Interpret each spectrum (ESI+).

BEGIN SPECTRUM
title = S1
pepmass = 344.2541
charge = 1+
peak(72.0814, 86) = C4H10N+
peak(86.0969, 100) = C5H12N+
peak(89.0601, 7)
peak(133.0861, 6)
peak(185.1649, 60) = C10H21N2O+
peak(213.1600, 46) = C11H21N2O2+
peak(245.1858, 13) = C12H25N2O3+ loss of C5H9NO
END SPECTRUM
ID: Tentatively Val-Leu-Ile, CCC(C)C(NC(=O)C(CC(C)C)NC(=O)C(N)C(C)C)C(=O)O or a related isomer (C17H33N3O4, [M+H]+). RT = 204 s.
Chance of each structure for C17H33N3O4 [M+H]+: Val-Ile-Ile, CCC(C)C(NC(=O)C(NC(=O)C(N)C(C)C)C(C)CC)C(=O)O (6%); Val-Ile-Leu, CCC(C)C(NC(=O)C(N)C(C)C)C(=O)NC(CC(C)C)C(=O)O (4%); Val-Leu-Ile, CCC(C)C(NC(=O)C(CC(C)C)NC(=O)C(N)C(C)C)C(=O)O (3%); not listed (87%)

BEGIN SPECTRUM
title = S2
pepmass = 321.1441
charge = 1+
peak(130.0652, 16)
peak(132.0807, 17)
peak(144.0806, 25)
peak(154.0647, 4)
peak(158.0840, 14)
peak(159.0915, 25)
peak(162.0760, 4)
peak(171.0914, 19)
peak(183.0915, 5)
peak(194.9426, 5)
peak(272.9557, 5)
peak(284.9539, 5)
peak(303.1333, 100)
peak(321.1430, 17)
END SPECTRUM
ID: Mass differences fit H2O to 303.1333, C6H10O5 to 159.0915. Fragments with one fitting formula: 171.0914 C11H11N2+, 159.0915 C10H11N2+, 144.0806 C10H10N+, 132.0807 C9H10N+, 130.0652 C9H8N+. Often a marker: 159.0915 (tryptophan immonium), 130.0652 (indole methylene); isomers are possible. RT = 73 s

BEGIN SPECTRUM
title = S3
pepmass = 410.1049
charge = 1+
peak(61.0114, 16) = C2H5S+
peak(84.0450, 37) = C4H6NO+
peak(88.0220, 79) = C3H6NS+
peak(120.0809, 11) = C8H10N+
peak(130.0500, 100) = C5H8NO3+
peak(172.0604, 18) = C7H10NO4+
peak(191.0486, 28) = C6H11N2O3S+
peak(259.0750, 12) = C10H15N2O4S+
peak(307.0777, 25) = C11H19N2O4S2+
peak(335.0728, 12) = C12H19N2O5S2+ loss of C2H5NO2
END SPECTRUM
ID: C14H24N3O7S2+; most likely C14H23N3O7S2 as [M+H]+. No structure assigned. RT = 152 s.
Chance of each structure for C14H23N3O7S2 [M+H]+: CSCSCC(NC(=O)CCC(NC(C)=O)C(=O)O)C(=O)NCC(=O)O (in silico) (13%); CSCSCC(NC(=O)C(CCC(=O)O)NC(C)=O)C(=O)NCC(=O)O (8%); CSSCCC(NC(=O)CCC(NC(C)=O)C(=O)O)C(=O)NCC(=O)O (in silico) (3%); not listed (76%)

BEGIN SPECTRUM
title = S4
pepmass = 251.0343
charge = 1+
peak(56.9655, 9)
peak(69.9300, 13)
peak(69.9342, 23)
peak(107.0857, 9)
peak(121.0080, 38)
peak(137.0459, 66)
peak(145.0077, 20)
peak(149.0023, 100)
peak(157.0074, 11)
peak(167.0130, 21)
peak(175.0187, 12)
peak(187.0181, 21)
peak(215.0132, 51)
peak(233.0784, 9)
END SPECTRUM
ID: Mass differences fit 2 H2O to 215.0132, CH2O2 + H2O to 187.0181. RT = 58 s

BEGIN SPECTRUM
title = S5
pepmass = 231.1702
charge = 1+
peak(55.0550, 8) = C4H7+
peak(55.9351, 11)
peak(72.0814, 100) = C4H10N+
peak(86.0969, 4) = C5H12N+
peak(90.9481, 4)
peak(128.9509, 22)
peak(132.1026, 5) = C6H14NO2+ loss of C5H9NO
peak(135.9456, 5)
peak(146.9612, 10)
peak(158.9611, 4)
peak(161.9611, 9)
peak(179.9718, 4)
peak(202.0865, 4)
peak(231.1697, 6) = C11H23N2O3+ precursor
END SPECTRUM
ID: Ion formula probably C11H23N2O3+. The call may need more than this one scan. RT = 95 s.
Chance of each structure for C11H22N2O3 [M+H]+: ValylIsoleucine, CCC(C)C(NC(=O)C(N)C(C)C)C(=O)O (7%); Valylleucine, CC(C)CC(NC(=O)C(N)C(C)C)C(=O)O (5%); not listed (88%)

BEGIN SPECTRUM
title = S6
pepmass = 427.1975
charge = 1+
peak(69.8990, 4)
peak(87.0559, 5) = C3H7N2O+
peak(91.0546, 9) = C7H7+
peak(103.0545, 4) = C8H7+
peak(120.0810, 100) = C8H10N+
peak(130.0652, 26) = C9H8N+
peak(166.0863, 4) = C9H12NO2+
peak(172.0759, 10) = C11H10NO+
peak(175.0866, 16) = C10H11N2O+
peak(200.0708, 7) = C12H10NO2+
peak(217.0969, 10) = C12H13N2O2+
peak(234.1235, 55) = C12H16N3O2+
peak(262.1184, 19) = C13H16N3O3+
peak(313.1554, 5) = C18H21N2O3+
END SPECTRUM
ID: [M+H]+ of C22H26N4O5; probably Asn-Phe-Phe, NC(=O)CC(N)C(=O)NC(Cc1ccccc1)C(=O)NC(Cc1ccccc1)C(=O)O or a near isomer. RT = 217 s.
Chance of each structure for C22H26N4O5 [M+H]+: Asn-Phe-Phe, NC(=O)CC(N)C(=O)NC(Cc1ccccc1)C(=O)NC(Cc1ccccc1)C(=O)O (73%); not listed (27%)

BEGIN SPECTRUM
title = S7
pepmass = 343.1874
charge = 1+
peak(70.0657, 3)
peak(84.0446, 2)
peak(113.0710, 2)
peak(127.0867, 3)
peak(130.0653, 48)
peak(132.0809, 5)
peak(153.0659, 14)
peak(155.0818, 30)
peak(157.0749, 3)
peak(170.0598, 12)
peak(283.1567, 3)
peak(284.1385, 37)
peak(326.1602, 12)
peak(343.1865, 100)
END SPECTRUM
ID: Tentative formulas, best first: C16H27N2O6+, score 0.68; C17H23N6O2+, score 0.30. Under C16H27N2O6+: fragment formulas: 326.1602 C16H24NO6+, 170.0598 C11H8NO+, 155.0818 C7H11N2O2+, 153.0659 C7H9N2O2+, 132.0809 C9H10N+, 130.0653 C9H8N+, 127.0867 C6H11N2O+, 113.0710 C5H9N2O+, 84.0446 C4H6NO+, 70.0657 C4H8N+. RT = 90 s

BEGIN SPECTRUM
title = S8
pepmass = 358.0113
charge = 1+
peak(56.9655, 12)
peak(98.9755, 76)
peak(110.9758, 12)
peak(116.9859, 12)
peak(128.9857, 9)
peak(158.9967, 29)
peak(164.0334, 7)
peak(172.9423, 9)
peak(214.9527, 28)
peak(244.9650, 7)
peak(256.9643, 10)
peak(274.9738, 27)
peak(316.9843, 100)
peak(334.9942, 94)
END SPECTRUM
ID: Likely inorganic or metal-containing ion. RT = 104 s

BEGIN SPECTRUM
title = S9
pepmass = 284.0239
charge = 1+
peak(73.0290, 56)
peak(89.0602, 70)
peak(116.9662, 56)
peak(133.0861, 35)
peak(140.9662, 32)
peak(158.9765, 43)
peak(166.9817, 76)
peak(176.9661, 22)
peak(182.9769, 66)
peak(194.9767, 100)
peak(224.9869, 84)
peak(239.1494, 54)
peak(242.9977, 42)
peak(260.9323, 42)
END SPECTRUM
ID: Likely inorganic or metal-containing ion. RT = 60 s

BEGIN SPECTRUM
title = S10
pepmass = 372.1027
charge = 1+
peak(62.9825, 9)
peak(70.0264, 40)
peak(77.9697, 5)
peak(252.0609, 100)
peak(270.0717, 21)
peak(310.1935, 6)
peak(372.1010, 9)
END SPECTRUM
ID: Tentative formulas, best first: C10H24NNaO10P+, score 0.21. RT = 71 s

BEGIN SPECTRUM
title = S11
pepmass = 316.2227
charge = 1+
peak(86.0970, 100) = C5H12N+
peak(199.1810, 29) = C11H23N2O+
peak(227.1754, 18) = C12H23N2O2+ loss of C3H7NO2
END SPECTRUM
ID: C15H30N3O4+; most likely C15H29N3O4 as [M+H]+. No structure assigned. RT = 157 s.
Chance of each structure for C15H29N3O4 [M+H]+: Leu-Leu-Ala, CC(C)CC(N)C(=O)NC(CC(C)C)C(=O)NC(C)C(=O)O (33%); Ile-Ile-Ala, CCC(C)C(N)C(=O)NC(C(=O)NC(C)C(=O)O)C(C)CC (12%); Ile-Leu-Ala, CCC(C)C(N)C(=O)NC(CC(C)C)C(=O)NC(C)C(=O)O (7%); Leu-Ile-Ala, CCC(C)C(NC(=O)C(N)CC(C)C)C(=O)NC(C)C(=O)O (6%); Ile-Ala-Ile, CCC(C)C(N)C(=O)NC(C)C(=O)NC(C(=O)O)C(C)CC (5%); not listed (37%)

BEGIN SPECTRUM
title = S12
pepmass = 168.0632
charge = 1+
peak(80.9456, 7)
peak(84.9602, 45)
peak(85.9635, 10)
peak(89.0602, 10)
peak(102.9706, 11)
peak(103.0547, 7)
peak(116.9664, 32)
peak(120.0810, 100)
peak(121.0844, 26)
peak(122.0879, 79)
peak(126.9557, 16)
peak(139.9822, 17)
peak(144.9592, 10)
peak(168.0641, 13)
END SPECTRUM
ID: The ion is C6H11NNaO3+. This ion alone may not settle the call. Much of the strong signal is not assigned to this ion. RT = 46 s

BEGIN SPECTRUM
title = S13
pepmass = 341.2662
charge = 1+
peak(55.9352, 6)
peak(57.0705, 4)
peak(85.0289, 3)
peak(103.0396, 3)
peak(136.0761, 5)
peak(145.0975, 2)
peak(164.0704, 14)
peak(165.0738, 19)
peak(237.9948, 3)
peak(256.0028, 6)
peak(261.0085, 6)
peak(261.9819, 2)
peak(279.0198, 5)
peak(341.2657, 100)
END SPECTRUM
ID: Fragments with one fitting formula: 136.0761 C8H10NO+, 103.0396 C4H7O3+, 85.0289 C4H5O2+, 57.0705 C4H9+. Often a marker: 136.0761 (tyrosine immonium); isomers are possible. RT = 172 s

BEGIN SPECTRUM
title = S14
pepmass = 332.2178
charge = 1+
peak(56.0503, 6) = C3H6N+
peak(72.0814, 40) = C4H10N+
peak(74.0607, 23) = C3H8NO+
peak(84.0449, 4) = C4H6NO+
peak(86.0969, 5) = C5H12N+
peak(101.0714, 20) = C4H9N2O+
peak(128.1072, 14) = C7H14NO+
peak(129.1025, 6) = C6H13N2O+
peak(173.1285, 100) = C8H17N2O2+
peak(201.1235, 44) = C9H17N2O3+
END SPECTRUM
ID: C15H30N3O5+; most likely C15H29N3O5 as [M+H]+. No structure assigned. RT = 154 s.
Chance of each structure for C15H29N3O5 [M+H]+: Thr-Val-Leu, CC(C)CC(NC(=O)C(NC(=O)C(N)C(C)O)C(C)C)C(=O)O (20%); Thr-Val-Ile, CCC(C)C(NC(=O)C(NC(=O)C(N)C(C)O)C(C)C)C(=O)O (14%); not listed (66%)

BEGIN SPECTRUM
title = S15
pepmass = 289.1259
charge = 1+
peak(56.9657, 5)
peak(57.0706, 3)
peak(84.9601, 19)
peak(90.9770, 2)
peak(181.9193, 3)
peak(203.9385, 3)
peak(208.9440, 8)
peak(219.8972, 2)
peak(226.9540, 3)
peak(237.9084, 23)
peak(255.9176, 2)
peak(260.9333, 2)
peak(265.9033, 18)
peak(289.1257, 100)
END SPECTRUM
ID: Likely inorganic or metal-containing ion. RT = 123 s

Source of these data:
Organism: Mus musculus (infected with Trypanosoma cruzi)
MS platform: Q Exactive
Sample: latitude and longitude as deposited: 35.19 N, 97.44 W; health: chronic Chagas disease; material: blood plasma; method: polar C18, positive mode, Q Exactive; extract: methanol (100%); treatment: untreated
Data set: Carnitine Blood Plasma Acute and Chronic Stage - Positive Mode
